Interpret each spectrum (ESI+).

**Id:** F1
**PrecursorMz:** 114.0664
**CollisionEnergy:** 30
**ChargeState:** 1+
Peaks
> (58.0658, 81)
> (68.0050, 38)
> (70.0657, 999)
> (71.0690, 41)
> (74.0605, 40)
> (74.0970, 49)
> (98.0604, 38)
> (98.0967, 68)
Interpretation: Ion formula C4H8N3O+; adduct and structure open. A better scan would help confirm this. It comes off at 20.5 min.

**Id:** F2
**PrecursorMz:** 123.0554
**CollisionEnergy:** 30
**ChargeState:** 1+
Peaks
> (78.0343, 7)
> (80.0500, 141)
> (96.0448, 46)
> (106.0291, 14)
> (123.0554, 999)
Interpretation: Tentatively Nicotinamide, NC(=O)c1cccnc1 (C6H6N2O, [M+H]+). Confidence 0.65. It comes off at 20.5 min.
Chance of each structure for C6H6N2O [M+H]+: Nicotinamide, NC(=O)c1cccnc1 (0.65) | other (0.35)
Peak assignments: 123.0554 = C6H7N2O+ (precursor) | 106.0291 = C6H4NO+ | 96.0448 = C5H6NO+ | 80.0500 = C5H6N+ | 78.0343 = C5H4N+

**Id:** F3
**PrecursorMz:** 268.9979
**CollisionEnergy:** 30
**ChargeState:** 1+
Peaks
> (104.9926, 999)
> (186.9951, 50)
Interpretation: Likely salt cluster ion: C6H9O6Na4+. Confidence 0.97. It comes off at 20.5 min.

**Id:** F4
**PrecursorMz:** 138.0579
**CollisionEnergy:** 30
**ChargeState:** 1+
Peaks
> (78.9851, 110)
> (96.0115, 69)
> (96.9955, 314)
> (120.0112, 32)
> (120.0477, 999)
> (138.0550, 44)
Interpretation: Losses from the precursor: H2O to 120.0477, C3H9N to 78.9851. It comes off at 20.5 min.

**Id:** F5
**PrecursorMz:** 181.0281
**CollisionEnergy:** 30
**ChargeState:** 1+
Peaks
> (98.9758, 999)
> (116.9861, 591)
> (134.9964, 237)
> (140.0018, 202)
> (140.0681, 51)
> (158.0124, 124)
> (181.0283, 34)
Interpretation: Likely calcium adduct ion: CaC6H9N2O2+. Confidence 0.89. It comes off at 20.5 min.

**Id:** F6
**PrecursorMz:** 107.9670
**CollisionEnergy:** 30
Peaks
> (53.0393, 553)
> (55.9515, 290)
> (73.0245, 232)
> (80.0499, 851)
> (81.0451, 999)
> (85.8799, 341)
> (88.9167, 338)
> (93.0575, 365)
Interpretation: Not annotated. It comes off at 20.5 min.

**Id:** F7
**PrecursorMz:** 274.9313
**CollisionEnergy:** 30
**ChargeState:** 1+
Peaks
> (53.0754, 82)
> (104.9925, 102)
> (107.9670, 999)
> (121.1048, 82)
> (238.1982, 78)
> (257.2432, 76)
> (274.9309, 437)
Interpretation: Reads as inorganic or metal-containing ion. A better scan would help confirm this. Confidence 0.78. It comes off at 20.5 min.

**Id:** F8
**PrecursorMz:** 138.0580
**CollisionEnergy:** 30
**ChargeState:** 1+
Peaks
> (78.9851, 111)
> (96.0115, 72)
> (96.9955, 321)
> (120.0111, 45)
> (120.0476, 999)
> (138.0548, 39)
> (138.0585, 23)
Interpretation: Losses from the precursor: H2O to 120.0476, C3H9N to 78.9851. It comes off at 20.5 min.

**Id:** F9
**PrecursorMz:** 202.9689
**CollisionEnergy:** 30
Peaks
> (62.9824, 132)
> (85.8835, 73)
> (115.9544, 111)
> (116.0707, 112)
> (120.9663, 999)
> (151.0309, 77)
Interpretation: Likely salt cluster ion: C2H6O6PNa2+. Confidence 0.95. It comes off at 20.5 min.

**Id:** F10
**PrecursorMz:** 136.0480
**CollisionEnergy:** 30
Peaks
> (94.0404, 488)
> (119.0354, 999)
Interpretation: Ion formula C4H7N3NaO+; adduct and structure open. Another ion of the same compound would help confirm this. The spectrum may be mixed. It comes off at 20.5 min.

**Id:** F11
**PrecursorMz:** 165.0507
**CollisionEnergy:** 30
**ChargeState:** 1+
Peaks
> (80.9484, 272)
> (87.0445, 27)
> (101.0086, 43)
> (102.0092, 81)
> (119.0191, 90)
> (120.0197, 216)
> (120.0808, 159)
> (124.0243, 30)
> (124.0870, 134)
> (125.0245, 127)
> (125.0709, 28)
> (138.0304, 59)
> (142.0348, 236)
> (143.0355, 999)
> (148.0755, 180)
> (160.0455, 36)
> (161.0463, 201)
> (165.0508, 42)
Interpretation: Likely magnesium adduct ion: MgC6H9N2O2+. A better scan would help confirm this. Confidence 0.92. It comes off at 20.5 min.

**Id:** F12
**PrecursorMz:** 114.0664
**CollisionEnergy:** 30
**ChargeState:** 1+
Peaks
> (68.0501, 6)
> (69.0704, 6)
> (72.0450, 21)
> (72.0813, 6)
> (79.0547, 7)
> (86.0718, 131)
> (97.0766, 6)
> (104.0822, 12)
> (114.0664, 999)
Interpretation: [M+H]+ of C4H7N3O; a weak lead is Creatinine, CN1CC(=O)NC1=N or something close to it. Confidence 0.54. It comes off at 20.5 min.
Chance of each structure: Creatinine, CN1CC(=O)NC1=N as [M+H]+ (0.38) | Creatine, CN(CC(=O)O)C(=N)N as [M+H-H2O]+ (0.07) | other (0.55)
Peak assignments: 114.0664 = C4H8N3O+ (precursor) | 86.0718 = C3H8N3+ | 72.0450 = C3H6NO+

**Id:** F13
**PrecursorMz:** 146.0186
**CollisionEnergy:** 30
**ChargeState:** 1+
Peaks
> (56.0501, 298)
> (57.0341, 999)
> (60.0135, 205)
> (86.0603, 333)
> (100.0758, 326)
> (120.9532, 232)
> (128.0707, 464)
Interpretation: Unknown. It comes off at 20.5 min.

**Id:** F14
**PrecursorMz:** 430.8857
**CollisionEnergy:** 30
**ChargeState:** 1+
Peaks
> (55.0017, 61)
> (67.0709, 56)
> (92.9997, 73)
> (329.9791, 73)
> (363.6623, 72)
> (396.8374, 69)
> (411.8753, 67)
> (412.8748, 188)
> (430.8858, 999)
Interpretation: Reads as inorganic or metal-containing ion. Confidence 0.65. It comes off at 20.5 min.

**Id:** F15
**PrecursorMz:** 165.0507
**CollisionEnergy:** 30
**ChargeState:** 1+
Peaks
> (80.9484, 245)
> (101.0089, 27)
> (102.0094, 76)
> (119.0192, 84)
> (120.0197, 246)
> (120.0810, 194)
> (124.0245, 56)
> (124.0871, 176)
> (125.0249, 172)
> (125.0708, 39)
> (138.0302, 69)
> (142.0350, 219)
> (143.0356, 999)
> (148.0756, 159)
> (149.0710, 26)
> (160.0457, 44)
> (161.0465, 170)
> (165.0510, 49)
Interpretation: Likely magnesium adduct ion: MgC6H9N2O2+. A better scan would help confirm this. Confidence 0.92. It comes off at 20.4 min.

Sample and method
Organism or sample type: Mus musculus
Mass spectrometer: Thermo Q Exactive HF-X Orbitrap
Run details: method: HILIC positive mode; extract: acetonitrile/methanol/water 4/4/2; genotype: hepatic Pptc7 knockout; treatment: fasting 18 h; material: Liver
Title: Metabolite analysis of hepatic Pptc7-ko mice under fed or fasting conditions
